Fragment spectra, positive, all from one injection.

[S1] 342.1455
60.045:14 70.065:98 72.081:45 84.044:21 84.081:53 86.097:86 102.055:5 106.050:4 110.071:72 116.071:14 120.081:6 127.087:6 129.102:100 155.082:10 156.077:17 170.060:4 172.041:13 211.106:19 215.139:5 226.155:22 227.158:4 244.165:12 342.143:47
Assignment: Small ions: 156.077 C6H10N3O2+, 155.082 C7H11N2O2+, 127.087 C6H11N2O+, 120.081 C8H10N+, 116.071 C5H10NO2+, 110.071 C5H8N3+, 102.055 C4H8NO2+, 86.097 C5H12N+, 84.081 C5H10N+, 84.044 C4H6NO+, 72.081 C4H10N+, 70.065 C4H8N+, 60.045 C2H6NO+. Commonly read as 110.071 (histidine immonium), 86.097 (leucine or isoleucine immonium), 84.081 (lysine or pipecolate immonium), though other structures fit. Candidate ion formulas, none certain: C18H20N3O4+, score 0.12. RT 0.8 min.

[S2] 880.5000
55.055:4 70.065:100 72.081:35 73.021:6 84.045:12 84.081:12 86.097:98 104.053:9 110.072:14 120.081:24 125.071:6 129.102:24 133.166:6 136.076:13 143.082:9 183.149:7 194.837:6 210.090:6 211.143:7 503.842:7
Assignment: Small ions: 143.082 C6H11N2O2+, 136.076 C8H10NO+, 125.071 C6H9N2O+, 120.081 C8H10N+, 110.072 C5H8N3+, 86.097 C5H12N+, 84.081 C5H10N+, 84.045 C4H6NO+, 72.081 C4H10N+, 70.065 C4H8N+. Commonly read as 120.081 (phenylalanine immonium), 86.097 (leucine or isoleucine immonium), 70.065 (proline immonium), though other structures fit. RT 3.6 min.

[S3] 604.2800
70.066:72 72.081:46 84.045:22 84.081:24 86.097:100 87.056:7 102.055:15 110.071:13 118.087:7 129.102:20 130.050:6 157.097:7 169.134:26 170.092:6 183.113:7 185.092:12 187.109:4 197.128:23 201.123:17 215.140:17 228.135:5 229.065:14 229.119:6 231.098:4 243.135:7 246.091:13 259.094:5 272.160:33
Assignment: Small ions: 170.092 C7H12N3O2+, 169.134 C9H17N2O+, 157.097 C7H13N2O2+, 130.050 C5H8NO3+, 118.087 C5H12NO2+, 110.071 C5H8N3+, 102.055 C4H8NO2+, 87.056 C3H7N2O+, 86.097 C5H12N+, 84.081 C5H10N+, 84.045 C4H6NO+, 72.081 C4H10N+, 70.066 C4H8N+. Commonly read as 86.097 (leucine or isoleucine immonium), 84.081 (lysine or pipecolate immonium), 84.045 (glutamate or glutamine fragment), though other structures fit. Candidate ion formulas, none certain: C37H38N3O5+, score 0.11. RT 2.0 min.

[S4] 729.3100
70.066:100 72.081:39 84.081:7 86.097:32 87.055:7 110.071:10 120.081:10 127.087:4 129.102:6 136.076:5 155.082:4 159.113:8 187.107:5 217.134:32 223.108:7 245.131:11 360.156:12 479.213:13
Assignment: Small ions: 159.113 C7H15N2O2+, 120.081 C8H10N+, 110.071 C5H8N3+, 87.055 C3H7N2O+, 86.097 C5H12N+, 84.081 C5H10N+, 72.081 C4H10N+, 70.066 C4H8N+. Commonly read as 86.097 (leucine or isoleucine immonium), 70.066 (proline immonium), though other structures fit. RT 2.8 min.

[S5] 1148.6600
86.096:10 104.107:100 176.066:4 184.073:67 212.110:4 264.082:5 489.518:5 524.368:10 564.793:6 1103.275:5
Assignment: Small ions: 104.107 C5H14NO+, 86.096 C5H12N+. Commonly read as 104.107 (choline), though other structures fit. RT 6.8 min.

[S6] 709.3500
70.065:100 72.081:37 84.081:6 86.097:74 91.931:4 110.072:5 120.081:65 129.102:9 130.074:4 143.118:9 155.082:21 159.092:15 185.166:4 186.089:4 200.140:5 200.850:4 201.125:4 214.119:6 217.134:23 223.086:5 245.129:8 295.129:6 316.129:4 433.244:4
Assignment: Small ions: 159.092 C10H11N2+, 155.082 C7H11N2O2+, 143.118 C7H15N2O+, 120.081 C8H10N+, 110.072 C5H8N3+, 86.097 C5H12N+, 84.081 C5H10N+, 72.081 C4H10N+, 70.065 C4H8N+. Commonly read as 120.081 (phenylalanine immonium), 86.097 (leucine or isoleucine immonium), 70.065 (proline immonium), though other structures fit. Candidate ion formulas, none certain: C30H53N4O15+, score 0.13. RT 3.8 min.

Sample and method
Species: Mus musculus
MS platform: Q Exactive
Study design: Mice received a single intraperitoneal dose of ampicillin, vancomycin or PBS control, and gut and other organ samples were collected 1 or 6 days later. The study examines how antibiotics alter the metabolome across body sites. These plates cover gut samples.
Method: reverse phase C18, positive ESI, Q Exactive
Material: duodenum
Extract: methanol-water (1:1)
Data set: ABX 3D Mouse Plates 1-16
Tags: 3DMouse
